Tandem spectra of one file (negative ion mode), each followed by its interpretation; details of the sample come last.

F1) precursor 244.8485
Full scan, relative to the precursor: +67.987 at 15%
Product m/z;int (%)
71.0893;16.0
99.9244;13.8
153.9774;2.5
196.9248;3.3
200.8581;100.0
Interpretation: Reads as inorganic or metal-containing ion. A better scan would help confirm this. (p = 0.78). Observed at 0.8 min. CE 21.5.

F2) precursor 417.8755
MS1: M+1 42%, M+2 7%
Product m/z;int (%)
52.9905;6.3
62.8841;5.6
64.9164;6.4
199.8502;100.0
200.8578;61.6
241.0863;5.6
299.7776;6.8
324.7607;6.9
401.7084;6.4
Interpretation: Reads as inorganic or metal-containing ion. (p = 0.80). Observed at 0.8 min. CE 21.5.

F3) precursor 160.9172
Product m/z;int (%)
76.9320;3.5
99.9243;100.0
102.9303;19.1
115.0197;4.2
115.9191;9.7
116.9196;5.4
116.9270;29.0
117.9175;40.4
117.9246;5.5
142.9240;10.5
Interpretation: Reads as inorganic or metal-containing ion. (p = 0.80) The spectrum may be mixed. Observed at 0.8 min. CE 21.5.

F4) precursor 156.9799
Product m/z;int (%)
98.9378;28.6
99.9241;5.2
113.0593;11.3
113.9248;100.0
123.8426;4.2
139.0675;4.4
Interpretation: Reads as inorganic or metal-containing ion. (p = 0.80). Observed at 0.8 min. CE 21.5.

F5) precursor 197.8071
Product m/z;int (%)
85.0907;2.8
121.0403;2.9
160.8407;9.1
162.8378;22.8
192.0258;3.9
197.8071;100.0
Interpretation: Reads as inorganic or metal-containing ion. A better scan would help confirm this. (p = 0.78). Observed at 0.8 min. CE 21.5.

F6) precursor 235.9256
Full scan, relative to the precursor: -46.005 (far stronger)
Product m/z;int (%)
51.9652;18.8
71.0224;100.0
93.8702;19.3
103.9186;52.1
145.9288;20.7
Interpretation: Reads as inorganic or metal-containing ion. (p = 0.65). Observed at 0.8 min. CE 21.5.

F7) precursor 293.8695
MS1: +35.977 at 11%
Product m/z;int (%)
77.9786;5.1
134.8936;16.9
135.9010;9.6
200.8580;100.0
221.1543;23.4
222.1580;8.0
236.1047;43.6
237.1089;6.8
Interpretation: Reads as inorganic or metal-containing ion. (p = 0.80). Observed at 0.8 min. CE 21.5.

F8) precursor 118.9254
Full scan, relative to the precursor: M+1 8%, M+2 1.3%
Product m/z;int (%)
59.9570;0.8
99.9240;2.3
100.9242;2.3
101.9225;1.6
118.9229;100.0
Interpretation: Reads as inorganic or metal-containing ion. (p = 0.80). Observed at 0.8 min. CE 21.5.

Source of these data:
Source: Solanum lycopersicum
Mass spectrometer: Thermo Q Exactive Plus Orbitrap
Extract: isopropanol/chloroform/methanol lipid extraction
Method: C30 reversed phase, negative mode
Treatment: hypoxia (48 h waterlogging)
Strain: Moneymaker
Material: roots
Sample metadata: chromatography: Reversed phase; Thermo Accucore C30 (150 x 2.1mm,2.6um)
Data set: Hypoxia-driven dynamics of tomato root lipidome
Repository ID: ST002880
